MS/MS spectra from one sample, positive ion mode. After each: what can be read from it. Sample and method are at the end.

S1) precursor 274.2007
m/z = 274.2011, y = 36, assignment = C14H28NO4+ precursor; m/z = 247.0961, y = 23; m/z = 239.1274, y = 34; m/z = 221.1177, y = 26; m/z = 216.0788, y = 26; m/z = 211.1330, y = 59, assignment = C12H19O3+; m/z = 179.0705, y = 24; m/z = 153.0910, y = 100; m/z = 111.0805, y = 38, assignment = C7H11O+; m/z = 109.0649, y = 46, assignment = C7H9O+; m/z = 101.0598, y = 24, assignment = C5H9O2+; m/z = 99.0441, y = 67, assignment = C5H7O2+; m/z = 95.0493, y = 89, assignment = C6H7O+; m/z = 74.0604, y = 23
Interpretation: Composition C14H28NO4+; not identified further. This scan alone may not settle the call. (p = 0.92). RT 1.7 min.

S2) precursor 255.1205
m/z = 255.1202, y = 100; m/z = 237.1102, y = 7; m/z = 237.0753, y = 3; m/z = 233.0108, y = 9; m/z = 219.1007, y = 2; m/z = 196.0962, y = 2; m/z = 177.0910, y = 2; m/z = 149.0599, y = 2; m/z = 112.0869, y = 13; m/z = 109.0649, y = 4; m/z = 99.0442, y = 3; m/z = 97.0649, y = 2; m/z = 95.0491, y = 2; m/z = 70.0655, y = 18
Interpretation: Losses from the precursor: H2O to 237.1102. Small ions: 112.0869 C5H10N3+, 99.0442 C5H7O2+, 97.0649 C6H9O+, 70.0655 C4H8N+. Commonly read as 70.0655 (proline immonium), though other structures fit. RT 1.6 min.

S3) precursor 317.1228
m/z = 281.1015, y = 19, assignment = C14H17O6+; m/z = 263.0911, y = 33, assignment = C14H15O5+; m/z = 251.0912, y = 15, assignment = C13H15O5+; m/z = 209.0809, y = 63, assignment = C11H13O4+; m/z = 197.0807, y = 53, assignment = C10H13O4+; m/z = 195.0622, y = 13; m/z = 194.0573, y = 83, assignment = C10H10O4+•; m/z = 185.0808, y = 21, assignment = C9H13O4+; m/z = 182.0574, y = 22, assignment = C9H10O4+•; m/z = 178.0625, y = 16, assignment = C10H10O3+•; m/z = 167.0703, y = 22, assignment = C9H11O3+; m/z = 123.1168, y = 21, assignment = C9H15+; m/z = 102.0914, y = 100; m/z = 81.0337, y = 17, assignment = C5H5O+
Interpretation: C14H21O8+; most likely C14H20O8 as [M+H]+. No structure assigned. (p = 0.95). RT 1.7 min.

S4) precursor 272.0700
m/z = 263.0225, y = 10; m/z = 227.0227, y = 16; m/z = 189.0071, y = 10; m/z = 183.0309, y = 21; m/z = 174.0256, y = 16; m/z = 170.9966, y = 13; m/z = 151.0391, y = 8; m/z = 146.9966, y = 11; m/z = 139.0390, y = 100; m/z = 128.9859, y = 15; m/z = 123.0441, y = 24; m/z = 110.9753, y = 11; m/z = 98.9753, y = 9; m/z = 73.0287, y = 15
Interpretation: Small ions: 139.0390 C7H7O3+, 123.0441 C7H7O2+, 73.0287 C3H5O2+. Tentative formulas, best first: C10H14N3O4S+ (48% of fragment height). RT 1.5 min.

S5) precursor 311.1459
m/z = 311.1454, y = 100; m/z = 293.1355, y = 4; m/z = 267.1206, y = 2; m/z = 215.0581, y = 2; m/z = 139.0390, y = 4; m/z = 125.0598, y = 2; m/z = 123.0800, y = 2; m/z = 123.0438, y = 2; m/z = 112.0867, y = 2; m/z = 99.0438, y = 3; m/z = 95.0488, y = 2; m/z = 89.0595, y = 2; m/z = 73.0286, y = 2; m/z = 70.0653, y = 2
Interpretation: Losses from the precursor: H2O to 293.1355. Tentative formulas, best first: C12H19N6O4+ (87% of fragment height). Top candidate: [M+H]+ of C12H18N6O4. Under C12H19N6O4+: peaks explained: 293.1355 C12H17N6O3+, 267.1206 C10H15N6O3+, 139.0390 C7H7O3+, 125.0598 C7H9O2+, 123.0438 C7H7O2+, 112.0867 C5H10N3+, 99.0438 C5H7O2+, 95.0488 C6H7O+, 89.0595 C4H9O2+, 73.0286 C3H5O2+, 70.0653 C4H8N+. RT 1.5 min.

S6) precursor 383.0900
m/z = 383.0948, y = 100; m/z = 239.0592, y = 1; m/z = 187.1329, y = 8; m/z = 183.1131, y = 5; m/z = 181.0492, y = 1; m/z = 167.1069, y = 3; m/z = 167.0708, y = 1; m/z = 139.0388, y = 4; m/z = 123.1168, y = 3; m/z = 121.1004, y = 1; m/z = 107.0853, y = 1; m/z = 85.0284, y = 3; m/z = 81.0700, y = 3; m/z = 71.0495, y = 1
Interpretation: Small ions: 167.0708 C9H11O3+, 123.1168 C9H15+, 107.0853 C8H11+, 85.0284 C4H5O2+, 81.0700 C6H9+, 71.0495 C4H7O+. Tentative formulas, best first: C16H19N2O7S+ (93% of fragment height). RT 1.5 min.

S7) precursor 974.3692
m/z = 299.1118, y = 4, assignment = C14H19O7+; m/z = 281.1016, y = 16, assignment = C14H17O6+; m/z = 263.0912, y = 4, assignment = C14H15O5+; m/z = 251.0912, y = 4, assignment = C13H15O5+; m/z = 227.0915, y = 16, assignment = C11H15O5+; m/z = 209.0809, y = 22, assignment = C11H13O4+; m/z = 197.0808, y = 6, assignment = C10H13O4+; m/z = 194.0573, y = 5; m/z = 186.0842, y = 7; m/z = 185.0808, y = 100, assignment = C9H13O4+; m/z = 153.0546, y = 7, assignment = C8H9O3+; m/z = 133.0495, y = 7, assignment = C5H9O4+; m/z = 115.0390, y = 9, assignment = C5H7O3+; m/z = 97.0284, y = 5, assignment = C5H5O2+
Interpretation: Ion formula probably C40H64NO26+. (p = 0.67). RT 1.7 min.

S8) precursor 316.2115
m/z = 316.2115, y = 42, assignment = C16H30NO5+ precursor; m/z = 281.1014, y = 6; m/z = 263.0910, y = 10; m/z = 209.0808, y = 19; m/z = 197.0807, y = 17; m/z = 194.0573, y = 25; m/z = 185.0807, y = 6, assignment = C9H13O4+; m/z = 182.0574, y = 7; m/z = 167.0703, y = 6, assignment = C9H11O3+; m/z = 123.1168, y = 21, assignment = C9H15+; m/z = 103.0946, y = 5; m/z = 102.0913, y = 100, assignment = C5H12NO+; m/z = 81.0700, y = 5, assignment = C6H9+; m/z = 62.0604, y = 6, assignment = C2H8NO+
Interpretation: C16H30NO5+; most likely C16H29NO5 as [M+H]+. No structure assigned. This scan alone may not settle the call. (p = 0.91). RT 1.7 min.
Chance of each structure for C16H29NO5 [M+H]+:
  COC(=O)CCC(=O)OCCN1C(C)(C)CC(O)CC1(C)C, p=40%
  C=C(CC(=O)OC)OOCCN1C(C)(C)CC(O)CC1(C)C, p=4%
  not listed, p=56%

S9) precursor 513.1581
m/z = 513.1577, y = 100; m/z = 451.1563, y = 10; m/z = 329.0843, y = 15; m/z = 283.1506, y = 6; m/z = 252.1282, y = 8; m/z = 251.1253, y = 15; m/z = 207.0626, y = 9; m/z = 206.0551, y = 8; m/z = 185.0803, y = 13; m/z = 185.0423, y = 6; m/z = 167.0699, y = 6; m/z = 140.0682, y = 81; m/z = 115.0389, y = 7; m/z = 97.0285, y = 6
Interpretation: C21H30NaO13+; most likely C21H30O13 as [M+Na]+. No structure assigned. RT 1.7 min.

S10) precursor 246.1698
m/z = 211.0965, y = 32; m/z = 193.0860, y = 21; m/z = 192.0356, y = 14; m/z = 183.1017, y = 100, assignment = C10H15O3+; m/z = 183.0310, y = 50; m/z = 174.0256, y = 18; m/z = 165.0912, y = 35, assignment = C10H13O2+; m/z = 151.0756, y = 15, assignment = C9H11O2+; m/z = 151.0390, y = 19; m/z = 139.0392, y = 17; m/z = 125.0598, y = 16, assignment = C7H9O2+; m/z = 124.0871, y = 20; m/z = 123.0805, y = 23; m/z = 99.0442, y = 16, assignment = C5H7O2+
Interpretation: C12H24NO4+; most likely C12H20O4 as [M+NH4]+. No structure assigned. (p = 0.78). RT 1.6 min.

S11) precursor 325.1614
m/z = 325.1616, y = 100, assignment = C15H26NaO6+ precursor; m/z = 308.1544, y = 2; m/z = 307.1511, y = 10, assignment = C15H24NaO5+; m/z = 307.1170, y = 1; m/z = 139.0393, y = 1, assignment = C7H7O3+; m/z = 99.0441, y = 1, assignment = C5H7O2+; m/z = 95.0490, y = 1, assignment = C6H7O+; m/z = 87.0440, y = 1, assignment = C4H7O2+
Interpretation: C15H26NaO6+; most likely C15H26O6 as [M+Na]+. No structure assigned. (p = 0.85). RT 1.6 min.

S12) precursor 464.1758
m/z = 249.0756, y = 21, assignment = C13H13O5+; m/z = 247.0813, y = 11, assignment = C10H15O7+; m/z = 231.0652, y = 17, assignment = C13H11O4+; m/z = 207.0654, y = 18, assignment = C11H11O4+; m/z = 187.0600, y = 7, assignment = C8H11O5+; m/z = 169.0495, y = 8, assignment = C8H9O4+; m/z = 163.0602, y = 27, assignment = C6H11O5+; m/z = 145.0496, y = 72, assignment = C6H9O4+; m/z = 127.0390, y = 100, assignment = C6H7O3+; m/z = 109.0285, y = 19, assignment = C6H5O2+; m/z = 103.0390, y = 82, assignment = C4H7O3+; m/z = 99.0441, y = 15, assignment = C5H7O2+; m/z = 97.0285, y = 21, assignment = C5H5O2+; m/z = 85.0285, y = 60, assignment = C4H5O2+
Interpretation: [M+NH4]+ of C19H26O12; a weak lead is COc1cc(OC2OC(COC(=O)CC(C)(O)CC(=O)O)C(O)C(O)C2O)ccc1O or something close to it. (p = 0.51). RT 1.6 min.
Chance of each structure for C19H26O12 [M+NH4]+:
  COc1cc(OC2OC(COC(=O)CC(C)(O)CC(=O)O)C(O)C(O)C2O)ccc1O, p=28%
  not listed, p=72%

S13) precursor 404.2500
m/z = 351.2017, y = 4, assignment = C16H31O8+; m/z = 207.1380, y = 17, assignment = C13H19O2+; m/z = 189.1275, y = 5, assignment = C13H17O+; m/z = 175.0966, y = 10, assignment = C8H15O4+; m/z = 147.1168, y = 4; m/z = 133.0859, y = 10, assignment = C6H13O3+; m/z = 131.0703, y = 13, assignment = C6H11O3+; m/z = 123.1169, y = 30, assignment = C9H15+; m/z = 113.0598, y = 11, assignment = C6H9O2+; m/z = 89.0598, y = 17, assignment = C4H9O2+; m/z = 88.0475, y = 5; m/z = 87.0442, y = 100, assignment = C4H7O2+; m/z = 85.0286, y = 18, assignment = C4H5O2+; m/z = 73.0287, y = 4, assignment = C3H5O2+
Interpretation: Ion formula probably C16H38NO10+. This ion alone may not settle the call. (p = 0.67). RT 1.7 min.

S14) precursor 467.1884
m/z = 467.1891, y = 100, assignment = C21H32NaO10+ precursor; m/z = 449.1789, y = 3, assignment = C21H30NaO9+; m/z = 305.1353, y = 1, assignment = C15H22NaO5+; m/z = 287.1245, y = 3, assignment = C15H20NaO4+; m/z = 268.1247, y = 2; m/z = 267.1201, y = 15, assignment = C12H20NaO5+; m/z = 267.0901, y = 1; m/z = 224.0975, y = 1; m/z = 223.0946, y = 5, assignment = C10H16NaO4+; m/z = 203.0524, y = 1, assignment = C6H12NaO6+; m/z = 155.0701, y = 1, assignment = C8H11O3+; m/z = 139.0386, y = 5, assignment = C7H7O3+; m/z = 137.0593, y = 2, assignment = C8H9O2+; m/z = 123.0443, y = 2, assignment = C7H7O2+
Interpretation: Ion formula probably C21H32NaO10+. (p = 0.73). RT 1.5 min.

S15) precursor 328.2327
m/z = 328.2328, y = 8, assignment = C14H34NO7+ precursor; m/z = 284.1780, y = 16; m/z = 283.1747, y = 100, assignment = C12H27O7+; m/z = 239.1489, y = 4, assignment = C10H23O6+; m/z = 195.1226, y = 6, assignment = C8H19O5+; m/z = 177.1122, y = 24, assignment = C8H17O4+; m/z = 134.0892, y = 6; m/z = 133.0859, y = 66, assignment = C6H13O3+; m/z = 90.0631, y = 4; m/z = 89.0598, y = 99, assignment = C4H9O2+
Interpretation: [M+NH4]+ of C14H30O7; best candidate, uncertain: CCOCCOCCOCCOCCOCCOCCO. Class: Organooxygen compounds. (p = 0.62). RT 1.5 min.
Chance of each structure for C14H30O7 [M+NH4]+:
  CCOCCOCCOCCOCCOCCOCCO, p=62%
  not listed, p=38%

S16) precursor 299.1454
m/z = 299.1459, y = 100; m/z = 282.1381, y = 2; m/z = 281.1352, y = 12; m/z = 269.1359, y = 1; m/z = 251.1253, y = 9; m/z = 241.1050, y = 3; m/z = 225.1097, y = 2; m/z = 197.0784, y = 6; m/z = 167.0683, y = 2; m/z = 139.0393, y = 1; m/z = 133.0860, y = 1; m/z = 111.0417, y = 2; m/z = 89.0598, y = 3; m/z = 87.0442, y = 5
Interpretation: Losses from the precursor: H2O to 281.1352, CH2O to 269.1359. Small ions: 133.0860 C6H13O3+, 89.0598 C4H9O2+, 87.0442 C4H7O2+. Commonly read as 89.0598 (polyethylene glycol unit), though other structures fit. RT 1.5 min.

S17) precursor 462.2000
m/z = 265.1071, y = 25, assignment = C14H17O5+; m/z = 247.0968, y = 11, assignment = C14H15O4+; m/z = 235.0963, y = 25, assignment = C13H15O4+; m/z = 205.0860, y = 21, assignment = C12H13O3+; m/z = 173.0599, y = 9, assignment = C11H9O2+; m/z = 167.0704, y = 35, assignment = C9H11O3+; m/z = 139.0390, y = 23, assignment = C7H7O3+; m/z = 133.0648, y = 100, assignment = C9H9O+; m/z = 129.0547, y = 90, assignment = C6H9O3+; m/z = 123.0441, y = 12, assignment = C7H7O2+; m/z = 99.0442, y = 22, assignment = C5H7O2+; m/z = 85.0286, y = 10, assignment = C4H5O2+; m/z = 81.0337, y = 19, assignment = C5H5O+; m/z = 69.0338, y = 21, assignment = C4H5O+
Interpretation: C20H32NO11+; most likely C20H28O11 as [M+NH4]+. No structure assigned. (p = 0.81). RT 1.4 min.

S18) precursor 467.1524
m/z = 467.1525, y = 100, assignment = C20H28NaO11+ precursor; m/z = 305.0990, y = 9, assignment = C14H18NaO6+; m/z = 304.0905, y = 6, assignment = C14H17NaO6+•; m/z = 291.0863, y = 8, assignment = C15H15O6+; m/z = 267.1201, y = 13, assignment = C12H20NaO5+; m/z = 265.1048, y = 5, assignment = C12H18NaO5+; m/z = 226.1131, y = 2; m/z = 225.1098, y = 15, assignment = C10H18NaO4+; m/z = 223.0939, y = 5, assignment = C10H16NaO4+; m/z = 185.0420, y = 7, assignment = C6H10NaO5+; m/z = 165.0546, y = 2, assignment = C9H9O3+; m/z = 155.0704, y = 5, assignment = C8H11O3+; m/z = 139.0390, y = 10, assignment = C7H7O3+; m/z = 123.0440, y = 7, assignment = C7H7O2+
Interpretation: Ion formula probably C20H28NaO11+. This scan alone may not settle the call. (p = 0.77). RT 1.4 min.

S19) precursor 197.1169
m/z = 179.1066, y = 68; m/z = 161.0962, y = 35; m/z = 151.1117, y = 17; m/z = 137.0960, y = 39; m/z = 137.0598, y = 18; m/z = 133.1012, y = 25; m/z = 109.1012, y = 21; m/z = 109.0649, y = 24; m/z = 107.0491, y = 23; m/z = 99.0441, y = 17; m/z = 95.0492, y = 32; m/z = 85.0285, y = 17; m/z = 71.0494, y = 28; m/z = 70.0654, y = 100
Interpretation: Losses from the precursor: H2O to 179.1066, 2 H2O to 161.0962, C2H4O2 to 137.0960, CH2O2 + H2O to 133.1012. Small ions: 151.1117 C10H15O+, 137.0960 C9H13O+, 133.1012 C10H13+, 109.1012 C8H13+, 109.0649 C7H9O+, 107.0491 C7H7O+, 99.0441 C5H7O2+, 95.0492 C6H7O+, 85.0285 C4H5O2+, 71.0494 C4H7O+. RT 1.6 min.

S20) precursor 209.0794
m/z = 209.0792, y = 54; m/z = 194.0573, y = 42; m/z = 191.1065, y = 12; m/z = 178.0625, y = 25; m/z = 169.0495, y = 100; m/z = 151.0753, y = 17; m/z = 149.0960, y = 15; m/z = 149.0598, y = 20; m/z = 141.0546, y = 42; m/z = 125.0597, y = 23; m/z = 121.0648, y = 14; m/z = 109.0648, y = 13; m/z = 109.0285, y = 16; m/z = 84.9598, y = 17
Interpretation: Ion formula probably C9H14NaO4+. This scan alone may not settle the call. RT 1.7 min.

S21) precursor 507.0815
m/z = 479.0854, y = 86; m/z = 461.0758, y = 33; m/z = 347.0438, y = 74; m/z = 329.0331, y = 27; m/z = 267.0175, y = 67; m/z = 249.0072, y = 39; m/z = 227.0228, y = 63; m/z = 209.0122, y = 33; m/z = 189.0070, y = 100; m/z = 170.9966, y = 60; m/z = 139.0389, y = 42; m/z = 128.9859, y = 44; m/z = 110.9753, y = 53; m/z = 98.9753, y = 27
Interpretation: Likely metal adduct ion. (p = 0.75). RT 1.5 min.

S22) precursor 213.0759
m/z = 213.0760, y = 15, assignment = C10H13O5+ precursor; m/z = 195.1015, y = 26; m/z = 167.0703, y = 100, assignment = C9H11O3+; m/z = 163.0753, y = 28; m/z = 163.0390, y = 69, assignment = C9H7O3+; m/z = 155.0703, y = 95, assignment = C8H11O3+; m/z = 153.0910, y = 13; m/z = 140.0467, y = 64, assignment = C7H8O3+•; m/z = 135.0804, y = 28, assignment = C9H11O+; m/z = 135.0440, y = 16, assignment = C8H7O2+; m/z = 116.0706, y = 11; m/z = 107.0491, y = 69, assignment = C7H7O+; m/z = 99.0441, y = 14, assignment = C5H7O2+; m/z = 95.0491, y = 13, assignment = C6H7O+
Interpretation: [M+H]+ of C10H12O5; best candidate, uncertain: Danielone, COc1cc(C(=O)CO)cc(OC)c1O. (p = 0.67). RT 1.6 min.
Chance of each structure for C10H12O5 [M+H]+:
  Danielone, COc1cc(C(=O)CO)cc(OC)c1O, p=67%
  not listed, p=33%

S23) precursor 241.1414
m/z = 241.1414, y = 100, assignment = C11H22NaO4+ precursor; m/z = 223.1467, y = 64; m/z = 223.0964, y = 63; m/z = 195.1017, y = 27; m/z = 183.1016, y = 32; m/z = 181.0857, y = 40; m/z = 181.0496, y = 62; m/z = 177.1393, y = 37; m/z = 177.0910, y = 24; m/z = 165.0910, y = 24; m/z = 158.9964, y = 29; m/z = 123.0805, y = 31; m/z = 99.0441, y = 60, assignment = C5H7O2+; m/z = 95.0492, y = 40, assignment = C6H7O+
Interpretation: C11H22NaO4+; most likely C11H22O4 as [M+Na]+. No structure assigned. This ion alone may not settle the call. (p = 0.79). RT 1.6 min.

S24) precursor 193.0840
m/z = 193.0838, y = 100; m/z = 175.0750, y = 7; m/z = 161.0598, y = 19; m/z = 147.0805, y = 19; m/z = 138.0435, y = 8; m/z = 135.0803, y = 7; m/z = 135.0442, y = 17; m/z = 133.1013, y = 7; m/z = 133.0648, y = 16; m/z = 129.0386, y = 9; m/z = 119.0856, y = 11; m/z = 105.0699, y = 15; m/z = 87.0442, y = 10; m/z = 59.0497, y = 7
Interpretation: Ion formula probably C9H14NaO3+. This spectrum alone may not be enough to confirm it. RT 1.5 min.

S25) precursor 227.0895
m/z = 227.0897, y = 100, assignment = C9H16NaO5+ precursor; m/z = 208.1028, y = 6; m/z = 193.0858, y = 8; m/z = 183.1015, y = 17; m/z = 165.0911, y = 11; m/z = 163.1121, y = 6; m/z = 151.0755, y = 12, assignment = C9H11O2+; m/z = 149.0961, y = 8; m/z = 126.0550, y = 31; m/z = 125.0598, y = 7, assignment = C7H9O2+; m/z = 123.0805, y = 8; m/z = 109.0648, y = 13, assignment = C7H9O+; m/z = 99.0440, y = 7, assignment = C5H7O2+; m/z = 95.0492, y = 7, assignment = C6H7O+
Interpretation: C9H16NaO5+; most likely C9H16O5 as [M+Na]+. No structure assigned. This ion alone may not settle the call. (p = 0.92). RT 1.5 min.

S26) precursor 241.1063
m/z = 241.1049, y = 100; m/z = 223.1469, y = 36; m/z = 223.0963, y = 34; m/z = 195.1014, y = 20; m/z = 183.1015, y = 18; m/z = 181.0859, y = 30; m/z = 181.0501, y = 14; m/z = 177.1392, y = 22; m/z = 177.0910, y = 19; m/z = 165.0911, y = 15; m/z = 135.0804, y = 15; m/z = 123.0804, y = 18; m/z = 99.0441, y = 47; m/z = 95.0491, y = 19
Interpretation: Losses from the precursor: H2O to 223.0963, CH2O2 to 195.1014, C2H4O2 to 181.0859, CH2O2 + H2O to 177.0910. Small ions: 135.0804 C9H11O+, 99.0441 C5H7O2+, 95.0491 C6H7O+. RT 1.6 min.

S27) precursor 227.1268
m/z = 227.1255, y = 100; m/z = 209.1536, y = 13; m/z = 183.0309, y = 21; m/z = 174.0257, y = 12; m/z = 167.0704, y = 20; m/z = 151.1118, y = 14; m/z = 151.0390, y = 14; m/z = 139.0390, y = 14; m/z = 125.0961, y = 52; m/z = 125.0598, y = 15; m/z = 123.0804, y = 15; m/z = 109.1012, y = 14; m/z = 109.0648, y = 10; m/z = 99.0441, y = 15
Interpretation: Small ions: 151.1118 C10H15O+, 139.0390 C7H7O3+, 125.0961 C8H13O+, 125.0598 C7H9O2+, 109.1012 C8H13+, 109.0648 C7H9O+, 99.0441 C5H7O2+. RT 1.6 min.

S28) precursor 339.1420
m/z = 339.1418, y = 100, assignment = C15H24NaO7+ precursor; m/z = 322.1343, y = 2; m/z = 321.1312, y = 6, assignment = C15H22NaO6+; m/z = 240.0938, y = 1; m/z = 239.0889, y = 11, assignment = C10H16NaO5+; m/z = 235.0487, y = 1; m/z = 217.0381, y = 2; m/z = 185.0809, y = 3, assignment = C9H13O4+; m/z = 153.0548, y = 2, assignment = C8H9O3+; m/z = 139.0391, y = 3, assignment = C7H7O3+; m/z = 137.0599, y = 4, assignment = C8H9O2+; m/z = 123.0416, y = 1, assignment = C5H8NaO2+; m/z = 101.0597, y = 2, assignment = C5H9O2+; m/z = 87.0441, y = 2, assignment = C4H7O2+
Interpretation: Ion formula probably C15H24NaO7+. (p = 0.59). RT 1.6 min.

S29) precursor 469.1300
m/z = 469.1306, y = 100, assignment = C19H26NaO12+ precursor; m/z = 409.1086, y = 4; m/z = 407.1315, y = 16, assignment = C18H24NaO9+; m/z = 283.1505, y = 8; m/z = 252.1287, y = 6; m/z = 251.1252, y = 48, assignment = C12H20NaO4+; m/z = 241.1407, y = 18, assignment = C11H22NaO4+; m/z = 209.0808, y = 11, assignment = C11H13O4+; m/z = 192.0779, y = 11, assignment = C11H12O3+•; m/z = 191.0701, y = 8, assignment = C11H11O3+; m/z = 181.0494, y = 7, assignment = C9H9O4+; m/z = 177.0543, y = 6, assignment = C10H9O3+; m/z = 137.0597, y = 9, assignment = C8H9O2+; m/z = 102.0915, y = 11
Interpretation: C19H26NaO12+; most likely C19H26O12 as [M+Na]+. No structure assigned. (p = 0.81). RT 1.6 min.
Chance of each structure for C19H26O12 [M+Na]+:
  COc1cc(OC2OC(COC(=O)CC(C)(O)CC(=O)O)C(O)C(O)C2O)ccc1O, p=28%
  not listed, p=72%

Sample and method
Species: Homo sapiens
Mass spectrometer: Q Exactive
Material: arm skin swab
Time: day 5
Method: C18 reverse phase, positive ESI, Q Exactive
Extract: ethanol-water (9:1)
Tags: SEED, untargeted metabolomics, fecal
